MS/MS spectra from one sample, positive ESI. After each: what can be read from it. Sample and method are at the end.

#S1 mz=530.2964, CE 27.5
{"peak_list": [[69.071, 10, "C5H9+"], [81.071, 13, "C6H9+"], [85.029, 20, "C4H5O2+"], [95.086, 9, "C7H11+"], [121.065, 100, "C8H9O+"], [161.096, 15, "C11H13O+"], [171.117, 9, "C13H15+"], [189.127, 10, "C13H17O+"], [269.190, 17, "C19H25O+"], [287.201, 12, "C19H27O2+"], [315.195, 11], [321.206, 29, "C19H29O4+"], [333.206, 51, "C20H29O4+"], [351.217, 50, "C20H31O5+"]]}
Result: C26H44NO10+; most likely C26H40O10 as [M+NH4]+. No structure assigned.

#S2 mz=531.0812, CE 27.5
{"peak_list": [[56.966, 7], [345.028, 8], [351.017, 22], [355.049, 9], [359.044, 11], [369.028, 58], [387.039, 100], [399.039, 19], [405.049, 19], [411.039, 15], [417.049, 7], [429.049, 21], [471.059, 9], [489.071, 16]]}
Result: Losses from the precursor: C2H2O to 489.071, C5H8O4 to 399.039, C6H10O5 to 369.028. Tentative formulas, best first: C15H24NaO19+, score 0.10.

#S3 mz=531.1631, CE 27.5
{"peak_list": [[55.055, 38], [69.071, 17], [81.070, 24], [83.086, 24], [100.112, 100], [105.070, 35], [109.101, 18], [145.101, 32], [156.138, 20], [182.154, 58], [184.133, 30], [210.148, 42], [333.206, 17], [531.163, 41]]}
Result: Low-mass fragments fit 156.138 C9H18NO+, 145.101 C11H13+, 109.101 C8H13+, 105.070 C8H9+, 100.112 C6H14N+, 81.070 C6H9+.

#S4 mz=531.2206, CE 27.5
{"peak_list": [[95.011, 1, "C3H4NaO2+"], [100.113, 1], [112.013, 1], [113.021, 1, "C3H6NaO3+"], [185.042, 1, "C6H10NaO5+"], [202.045, 1], [366.130, 1, "C16H23NaO8+•"], [369.167, 1, "C20H26NaO5+"], [487.229, 1], [531.220, 100, "precursor"]]}
Result: Ion formula probably C26H36NaO10+.
Structure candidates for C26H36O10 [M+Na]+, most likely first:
0.20 CC1=CCC23CCC(C(C)(C=CC=C(C)C(=O)OC4OC(CO)C(O)C(O)C4O)OC2=O)C3(O)CC1
0.80 something else

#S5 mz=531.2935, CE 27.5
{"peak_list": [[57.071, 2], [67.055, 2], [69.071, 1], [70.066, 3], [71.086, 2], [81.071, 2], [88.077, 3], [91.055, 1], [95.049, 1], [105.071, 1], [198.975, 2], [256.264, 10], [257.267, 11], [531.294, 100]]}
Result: Low-mass fragments fit 105.071 C8H9+, 95.049 C6H7O+, 91.055 C7H7+.

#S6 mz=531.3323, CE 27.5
{"peak_list": [[55.055, 2], [67.055, 3], [81.071, 3], [87.045, 8, "C4H7O2+"], [89.039, 5, "C7H5+"], [95.086, 2], [117.034, 16, "C8H5O+"], [145.029, 43, "C9H5O2+"], [149.060, 5, "C9H9O2+"], [177.055, 100, "C10H9O3+"], [186.055, 2], [531.326, 4]]}
Result: Ion formula probably C31H47O7+.
Structure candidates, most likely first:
0.13 CCCCCC=CCC=CCCCCCCCC(=O)OCC(O)COC(=O)C=Cc1ccc(O)c(OC)c1 as [M+H]+
0.04 COc1cc(C=CC(=O)OCCCCCCCCC=CCCCCCCCC(=O)OC(CO)CO)ccc1O as [M+H-H2O]+
0.83 something else

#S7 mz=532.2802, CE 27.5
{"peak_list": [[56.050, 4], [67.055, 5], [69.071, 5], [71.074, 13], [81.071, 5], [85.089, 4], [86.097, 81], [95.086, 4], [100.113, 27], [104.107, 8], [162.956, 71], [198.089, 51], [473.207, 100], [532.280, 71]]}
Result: Losses from the precursor: C3H9N to 473.207. Low-mass fragments fit 104.107 C5H14NO+, 100.113 C6H14N+, 86.097 C5H12N+. Tentative formulas, best first: C24H48KNO7P+, score 0.11.

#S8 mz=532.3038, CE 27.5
{"peak_list": [[60.082, 6, "C3H10N+"], [71.074, 3], [86.097, 31, "C5H12N+"], [98.985, 3], [104.107, 4], [125.000, 21, "C2H6O4P+"], [184.073, 100, "C5H15NO4P+"], [532.305, 7, "precursor"]]}
Result: Tentatively the lipid PC 18:3 (C26H46NO8P, [M+H]+).

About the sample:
Organism listed for the study: Sagittaria trifolia
Instrument: Q Exactive
Title: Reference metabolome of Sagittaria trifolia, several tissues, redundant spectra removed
